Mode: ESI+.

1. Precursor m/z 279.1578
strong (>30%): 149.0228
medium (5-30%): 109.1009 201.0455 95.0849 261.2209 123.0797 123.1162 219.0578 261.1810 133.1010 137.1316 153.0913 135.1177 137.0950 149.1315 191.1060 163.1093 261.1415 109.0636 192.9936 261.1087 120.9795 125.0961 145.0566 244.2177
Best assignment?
Ion C16H23O4+, likely [M+H]+ of C16H22O4; structure open. Likely class: Benzene and substituted derivatives. RT 87.6 min.
Peak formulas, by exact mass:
- 95.0849 C7H11+
- 109.0636 C7H9O+
- 109.1009 C8H13+
- 123.0797 C8H11O+
- 123.1162 C9H15+
- 125.0961 C8H13O+
- 133.1010 C10H13+
- 137.0950 C9H13O+
- 137.1316 C10H17+
- 149.0228 C8H5O3+
- 149.1315 C11H17+
- 153.0913 C9H13O2+
- 191.1060 C12H15O2+ loss of C4H8O2
Possible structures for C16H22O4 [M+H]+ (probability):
- Dibutyl phthalate, CCCCOC(=O)c1ccccc1C(=O)OCCCC: 0.08
- Diisobutyl phthalate, CC(C)COC(=O)c1ccccc1C(=O)OCC(C)C: 0.03
- none of these: 0.89

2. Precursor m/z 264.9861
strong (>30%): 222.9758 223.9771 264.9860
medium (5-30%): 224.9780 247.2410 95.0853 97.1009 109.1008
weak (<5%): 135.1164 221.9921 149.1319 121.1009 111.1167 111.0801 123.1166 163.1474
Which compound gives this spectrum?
Losses from the precursor: C2H2O to 222.9758. RT 87.6 min.

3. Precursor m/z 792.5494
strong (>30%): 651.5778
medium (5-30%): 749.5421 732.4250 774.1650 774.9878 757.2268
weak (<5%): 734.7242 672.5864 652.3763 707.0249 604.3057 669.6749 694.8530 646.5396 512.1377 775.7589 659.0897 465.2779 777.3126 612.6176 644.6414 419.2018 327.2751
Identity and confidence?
Ion formula probably C45H79NO8P+. RT 87.7 min.

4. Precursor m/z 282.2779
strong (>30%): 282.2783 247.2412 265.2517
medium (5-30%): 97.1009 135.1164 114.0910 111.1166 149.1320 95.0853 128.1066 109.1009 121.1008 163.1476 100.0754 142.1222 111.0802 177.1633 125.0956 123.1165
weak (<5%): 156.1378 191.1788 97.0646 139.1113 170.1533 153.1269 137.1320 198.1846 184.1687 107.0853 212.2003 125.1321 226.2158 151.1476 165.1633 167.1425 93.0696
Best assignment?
A weak lead: FA 18:1 amide, C18H35NO, [M+H]+. RT 87.7 min.
Peak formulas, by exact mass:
- 93.0696 C7H9+
- 95.0853 C7H11+
- 97.0646 C6H9O+
- 97.1009 C7H13+
- 100.0754 C5H10NO+
- 107.0853 C8H11+
- 109.1009 C8H13+
- 111.0802 C7H11O+
- 111.1166 C8H15+
- 114.0910 C6H12NO+
- 121.1008 C9H13+
- 123.1165 C9H15+
- 125.0956 C8H13O+
- 125.1321 C9H17+
- 128.1066 C7H14NO+
- 135.1164 C10H15+
- 137.1320 C10H17+
- 139.1113 C9H15O+
- 142.1222 C8H16NO+
- 149.1320 C11H17+
- 151.1476 C11H19+
- 153.1269 C10H17O+
- 156.1378 C9H18NO+
- 165.1633 C12H21+
- 167.1425 C11H19O+
- 170.1533 C10H20NO+
- 184.1687 C11H22NO+ loss of C7H14
- 198.1846 C12H24NO+ loss of C6H12
- 212.2003 C13H26NO+ loss of C5H10
- 226.2158 C14H28NO+ loss of C4H8
- 247.2412 C18H31+ loss of H2O + NH3
- 265.2517 C18H33O+ loss of NH3
- 282.2783 C18H36NO+ precursor

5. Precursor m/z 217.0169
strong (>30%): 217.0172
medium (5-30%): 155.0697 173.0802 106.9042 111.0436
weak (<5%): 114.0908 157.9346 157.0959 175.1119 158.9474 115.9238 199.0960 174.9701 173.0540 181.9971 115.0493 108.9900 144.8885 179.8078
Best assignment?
Fragments with one fitting formula: 111.0436 C6H7O2+. RT 87.8 min.

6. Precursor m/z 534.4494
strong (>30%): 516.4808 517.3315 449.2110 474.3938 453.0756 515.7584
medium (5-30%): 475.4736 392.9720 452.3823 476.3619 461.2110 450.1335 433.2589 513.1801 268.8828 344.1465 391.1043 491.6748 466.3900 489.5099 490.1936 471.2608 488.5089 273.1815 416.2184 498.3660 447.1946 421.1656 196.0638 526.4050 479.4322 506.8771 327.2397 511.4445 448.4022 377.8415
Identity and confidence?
Ion formula probably C33H60NO4+. A better scan would help confirm this. Some main peaks are unassigned, so the spectrum may be mixed. RT 87.9 min.

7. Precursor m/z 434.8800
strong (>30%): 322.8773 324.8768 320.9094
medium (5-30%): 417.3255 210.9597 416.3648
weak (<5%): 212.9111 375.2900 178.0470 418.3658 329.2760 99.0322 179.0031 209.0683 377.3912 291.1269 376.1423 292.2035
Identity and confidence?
Reads as inorganic or metal-containing ion. RT 87.9 min.

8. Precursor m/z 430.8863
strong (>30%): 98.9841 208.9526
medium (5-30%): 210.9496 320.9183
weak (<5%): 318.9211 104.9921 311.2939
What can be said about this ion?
Reads as inorganic or metal-containing ion. RT 88.0 min.

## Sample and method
Species: Mus musculus
Instrument: LTQ Orbitrap Velos
Sample metadata: strain: C57BL/6J; method: LC-MS/MS lipidomics, positive mode, C18 150 mm; treatment: mock (PBS); time: 4 days; material: brain cortex; extract: MPLEx chloroform/methanol, lipid phase
Study: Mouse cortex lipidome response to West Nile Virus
